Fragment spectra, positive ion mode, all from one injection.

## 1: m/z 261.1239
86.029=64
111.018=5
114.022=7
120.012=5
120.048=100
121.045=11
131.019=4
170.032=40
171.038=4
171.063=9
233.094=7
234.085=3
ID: Ion formula probably C14H17N2O3+. This scan alone may not settle the call. Much of the strong signal is not assigned to this ion. It comes off at 65 s.

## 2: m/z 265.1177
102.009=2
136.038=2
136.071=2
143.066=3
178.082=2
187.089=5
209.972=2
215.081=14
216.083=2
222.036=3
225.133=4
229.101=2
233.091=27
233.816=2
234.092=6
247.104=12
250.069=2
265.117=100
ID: Ion C13H17N2O4+, likely [M+H]+ of C13H16N2O4; structure open. Estimated probability 0.81. It comes off at 51 s.
Peaks: m/z 265.117 precursor | m/z 233.091 C12H13N2O3+ (CH4O lost) | m/z 215.081 C12H11N2O2+ (CH6O2 lost) | m/z 136.038 C7H6NO2+
Chance of each structure for C13H16N2O4 [M+H]+: COC(=O)c1cccnc1N1CCC(C(=O)O)CC1, p=0.20 | COC(=O)C=Cc1ncn(C)c1CC=C(C)C(=O)O, p=0.03 | something else, p=0.77

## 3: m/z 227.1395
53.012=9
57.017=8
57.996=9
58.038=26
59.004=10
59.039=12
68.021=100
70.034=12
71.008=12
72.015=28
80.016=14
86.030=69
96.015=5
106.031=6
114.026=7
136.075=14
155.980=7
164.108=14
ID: Ion formula probably C11H19N2O3+. This scan alone may not settle the call. Much of the strong signal is not assigned to this ion. It comes off at 61 s.

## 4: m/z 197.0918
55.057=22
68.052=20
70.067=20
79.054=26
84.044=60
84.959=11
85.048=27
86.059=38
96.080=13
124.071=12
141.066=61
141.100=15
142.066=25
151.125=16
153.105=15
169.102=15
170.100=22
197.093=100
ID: Ion formula probably C9H13N2O3+. It comes off at 50 s.

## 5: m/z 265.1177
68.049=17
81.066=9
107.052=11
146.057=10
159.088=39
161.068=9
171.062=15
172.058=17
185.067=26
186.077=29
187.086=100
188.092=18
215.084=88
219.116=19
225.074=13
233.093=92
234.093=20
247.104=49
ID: Ion C13H17N2O4+, likely [M+H]+ of C13H16N2O4; structure open. Estimated probability 0.84. It comes off at 51 s.
Peaks: m/z 233.093 C12H13N2O3+ (CH4O lost) | m/z 187.086 C11H11N2O+ (C2H6O3 lost) | m/z 186.077 C8H12NO4+ (C5H5N lost) | m/z 172.058 C7H10NO4+ (C6H7N lost) | m/z 68.049 C4H6N+
Chance of each structure for C13H16N2O4 [M+H]+: COC(=O)c1cccnc1N1CCC(C(=O)O)CC1, p=0.14 | COC(=O)C=Cc1ncn(C)c1CC=C(C)C(=O)O, p=0.08 | something else, p=0.78

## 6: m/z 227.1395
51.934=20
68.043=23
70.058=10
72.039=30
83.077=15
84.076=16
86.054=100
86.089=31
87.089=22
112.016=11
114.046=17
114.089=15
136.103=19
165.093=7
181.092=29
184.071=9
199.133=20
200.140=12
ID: The ion is C11H19N2O3+. This scan alone may not settle the call. Much of the strong signal is not assigned to this ion. It comes off at 62 s.

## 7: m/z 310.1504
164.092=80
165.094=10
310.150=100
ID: Ion formula probably C13H20N5O4+. This scan alone may not settle the call. Estimated probability 0.81. It comes off at 55 s.
Peaks: m/z 310.150 precursor | m/z 164.092 C7H10N5+

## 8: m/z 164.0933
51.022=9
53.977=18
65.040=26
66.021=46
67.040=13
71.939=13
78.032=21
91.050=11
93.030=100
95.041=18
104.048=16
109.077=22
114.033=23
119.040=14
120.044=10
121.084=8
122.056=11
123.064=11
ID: Ion formula probably C7H10N5+. Much of the strong signal is not assigned to this ion. It comes off at 56 s.

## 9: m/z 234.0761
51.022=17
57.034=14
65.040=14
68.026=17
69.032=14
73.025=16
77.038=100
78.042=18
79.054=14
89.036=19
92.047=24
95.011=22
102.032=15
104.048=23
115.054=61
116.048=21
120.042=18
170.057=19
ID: Ion formula probably C12H12NO4+. Estimated probability 0.55. It comes off at 68 s.
Peaks: m/z 116.048 C8H6N+ | m/z 115.054 C9H7+ | m/z 104.048 C7H6N+ | m/z 102.032 C7H4N+ | m/z 95.011 C5H3O2+ | m/z 79.054 C6H7+ | m/z 77.038 C6H5+ | m/z 69.032 C4H5O+ | m/z 65.040 C5H5+ | m/z 57.034 C3H5O+ | m/z 51.022 C4H3+

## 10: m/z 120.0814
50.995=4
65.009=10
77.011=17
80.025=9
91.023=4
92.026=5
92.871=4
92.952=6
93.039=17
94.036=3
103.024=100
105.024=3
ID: Ion formula probably C8H10N+. May be an in-source fragment. It comes off at 64 s.

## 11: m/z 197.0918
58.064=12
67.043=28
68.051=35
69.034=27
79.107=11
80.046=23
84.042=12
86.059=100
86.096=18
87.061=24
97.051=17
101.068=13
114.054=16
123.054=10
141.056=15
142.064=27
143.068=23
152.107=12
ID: Ion formula probably C9H13N2O3+. Estimated probability 0.73. It comes off at 50 s.
Peaks: m/z 123.054 C6H7N2O+ (C3H6O2 lost) | m/z 114.054 C5H8NO2+ (C4H5NO lost) | m/z 86.059 C4H8NO+ | m/z 69.034 C4H5O+ | m/z 68.051 C4H6N+ | m/z 58.064 C3H8N+

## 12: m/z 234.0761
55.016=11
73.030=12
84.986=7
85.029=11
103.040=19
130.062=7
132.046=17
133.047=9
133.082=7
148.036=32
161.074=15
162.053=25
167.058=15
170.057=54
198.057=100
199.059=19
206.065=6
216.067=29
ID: The ion is C12H12NO4+. This scan alone may not settle the call. It comes off at 69 s.

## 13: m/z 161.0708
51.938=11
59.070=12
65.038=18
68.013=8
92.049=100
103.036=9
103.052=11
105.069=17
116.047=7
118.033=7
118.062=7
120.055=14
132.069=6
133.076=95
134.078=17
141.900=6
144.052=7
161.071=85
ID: Ion C9H9N2O+, likely [M+H]+ of C9H8N2O; structure open. Estimated probability 0.87. It comes off at 49 s.
Peaks: m/z 161.071 precursor | m/z 133.076 C8H9N2+ (CO lost) | m/z 105.069 C8H9+ (CN2O lost) | m/z 103.052 C8H7+ (CH2N2O lost) | m/z 92.049 C6H6N+ (C3H3NO lost) | m/z 68.013 C3H2NO+ (C6H7N lost) | m/z 65.038 C5H5+ (C4H4N2O lost)
Chance of each structure for C9H8N2O [M+H]+: 5-methyl-1H-1,6-naphthyridin-2-one, Cc1nccc2[nH]c(=O)ccc12, p=0.32 | 3-methyl-1H-quinoxalin-2-one, Cc1nc2ccccc2[nH]c1=O, p=0.11 | something else, p=0.57

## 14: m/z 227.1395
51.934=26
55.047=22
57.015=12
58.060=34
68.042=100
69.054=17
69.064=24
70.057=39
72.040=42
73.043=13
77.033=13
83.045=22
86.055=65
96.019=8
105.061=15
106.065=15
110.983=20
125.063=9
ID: Ion formula probably C11H19N2O3+. This scan alone may not settle the call. Much of the strong signal is not assigned to this ion. It comes off at 62 s.

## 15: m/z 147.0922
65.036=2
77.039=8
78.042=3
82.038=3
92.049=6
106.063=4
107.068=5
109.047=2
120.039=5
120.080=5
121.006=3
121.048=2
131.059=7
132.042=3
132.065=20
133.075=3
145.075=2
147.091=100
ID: The ion is C9H11N2+. It comes off at 68 s.

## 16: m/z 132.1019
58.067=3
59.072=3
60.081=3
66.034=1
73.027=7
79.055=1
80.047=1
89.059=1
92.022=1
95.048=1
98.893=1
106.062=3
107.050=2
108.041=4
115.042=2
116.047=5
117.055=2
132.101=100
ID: Ion C6H14NO2+, likely [M+H]+ of C6H13NO2; structure open. It comes off at 49 s.

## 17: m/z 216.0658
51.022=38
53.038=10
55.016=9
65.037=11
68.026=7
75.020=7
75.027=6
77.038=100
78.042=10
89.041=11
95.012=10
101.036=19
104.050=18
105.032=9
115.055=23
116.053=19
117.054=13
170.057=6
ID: Ion C12H10NO3+, likely [M+H]+ of C12H9NO3; structure open. Estimated probability 0.72. It comes off at 67 s.
Peaks: m/z 115.055 C9H7+ | m/z 105.032 C7H5O+ | m/z 104.050 C7H6N+ | m/z 95.012 C5H3O2+ | m/z 77.038 C6H5+ | m/z 55.016 C3H3O+ | m/z 53.038 C4H5+ | m/z 51.022 C4H3+

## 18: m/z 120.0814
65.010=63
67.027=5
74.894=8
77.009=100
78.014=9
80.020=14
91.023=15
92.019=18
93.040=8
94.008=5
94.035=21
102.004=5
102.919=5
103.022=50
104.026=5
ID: Ion formula probably C8H10N+. This scan alone may not settle the call. Much of the strong signal is not assigned to this ion. It comes off at 65 s.

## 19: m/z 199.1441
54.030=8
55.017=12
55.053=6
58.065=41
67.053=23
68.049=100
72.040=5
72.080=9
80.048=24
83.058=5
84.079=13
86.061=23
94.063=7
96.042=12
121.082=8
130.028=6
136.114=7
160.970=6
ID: Ion formula probably C10H19N2O2+. Estimated probability 0.82. It comes off at 59 s.
Peaks: m/z 86.061 C4H8NO+ | m/z 84.079 C5H10N+ | m/z 83.058 C4H7N2+ | m/z 80.048 C5H6N+ | m/z 72.080 C4H10N+ | m/z 68.049 C4H6N+ | m/z 67.053 C5H7+ | m/z 58.065 C3H8N+ | m/z 55.053 C4H7+ | m/z 55.017 C3H3O+

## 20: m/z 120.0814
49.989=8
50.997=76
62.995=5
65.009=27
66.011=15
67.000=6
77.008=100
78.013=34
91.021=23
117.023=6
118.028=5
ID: Ion formula probably C8H10N+. This scan alone may not settle the call. Much of the strong signal is not assigned to this ion. It comes off at 65 s.

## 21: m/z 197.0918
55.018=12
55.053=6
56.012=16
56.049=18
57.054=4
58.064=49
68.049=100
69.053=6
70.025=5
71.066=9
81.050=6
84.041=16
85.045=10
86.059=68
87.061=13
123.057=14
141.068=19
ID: Ion C9H13N2O3+, likely [M+H]+ of C9H12N2O3; structure open. Estimated probability 0.90. It comes off at 49 s.
Peaks: m/z 123.057 C6H7N2O+ (C3H6O2 lost) | m/z 86.059 C4H8NO+ | m/z 68.049 C4H6N+ | m/z 58.064 C3H8N+ | m/z 56.049 C3H6N+ | m/z 56.012 C2H2NO+ | m/z 55.053 C4H7+ | m/z 55.018 C3H3O+
Chance of each structure for C9H12N2O3 [M+H]+: C=CCN1C(=O)N2CCCC2(O)C1=O, p=0.04 | C=CCN1C(=O)C2CC(O)CN2C1=O (in silico), p=0.03 | C=CC1NC(=O)C2CC(O)CN2C1=O (in silico), p=0.03 | O=C1C2CC(O)CN2C(=O)N1C1CC1 (in silico), p=0.03 | something else, p=0.87

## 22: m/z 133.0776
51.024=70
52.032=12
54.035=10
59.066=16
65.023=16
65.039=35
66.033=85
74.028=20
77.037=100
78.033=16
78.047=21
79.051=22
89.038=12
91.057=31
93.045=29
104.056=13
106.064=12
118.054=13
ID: Small ions: 89.038 C7H5+, 65.039 C5H5+, 54.035 C3H4N+, 51.024 C4H3+. It comes off at 52 s.

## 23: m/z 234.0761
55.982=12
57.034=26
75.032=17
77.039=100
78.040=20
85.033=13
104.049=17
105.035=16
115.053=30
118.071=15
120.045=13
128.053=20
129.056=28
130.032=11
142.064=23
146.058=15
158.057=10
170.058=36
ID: Ion C12H12NO4+, likely [M+H]+ of C12H11NO4; structure open. This scan alone may not settle the call. Estimated probability 0.77. It comes off at 69 s.
Peaks: m/z 170.058 C11H8NO+ (CH2O2 + H2O lost) | m/z 142.064 C10H8N+ (C2H4O4 lost) | m/z 120.045 C7H6NO+ | m/z 115.053 C9H7+ | m/z 105.035 C7H5O+ | m/z 104.049 C7H6N+ | m/z 77.039 C6H5+ | m/z 57.034 C3H5O+

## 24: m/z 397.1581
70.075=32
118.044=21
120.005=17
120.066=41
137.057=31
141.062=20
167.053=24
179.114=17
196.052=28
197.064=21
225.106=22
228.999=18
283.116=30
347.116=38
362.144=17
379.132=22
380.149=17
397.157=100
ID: No confident match or formula. It comes off at 58 s.

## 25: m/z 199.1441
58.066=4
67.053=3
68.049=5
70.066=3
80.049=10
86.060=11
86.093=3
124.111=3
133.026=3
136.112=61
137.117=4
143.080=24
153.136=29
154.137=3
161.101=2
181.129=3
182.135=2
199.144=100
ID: Ion C10H19N2O2+, likely [M+H]+ of C10H18N2O2; structure open. Estimated probability 0.85. It comes off at 59 s.
Peaks: m/z 199.144 precursor | m/z 143.080 C6H11N2O2+ (C4H8 lost) | m/z 136.112 C9H14N+ (CH5NO2 lost) | m/z 124.111 C8H14N+ (C2H5NO2 lost) | m/z 86.060 C4H8NO+ | m/z 80.049 C5H6N+ | m/z 70.066 C4H8N+ | m/z 68.049 C4H6N+ | m/z 67.053 C5H7+ | m/z 58.066 C3H8N+

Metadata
Organism or sample type: Antarctic bacteria
MS platform: Agilent QTOF
Treatment: sodium nitroprusside (SNP)
Medium: CGA
Project: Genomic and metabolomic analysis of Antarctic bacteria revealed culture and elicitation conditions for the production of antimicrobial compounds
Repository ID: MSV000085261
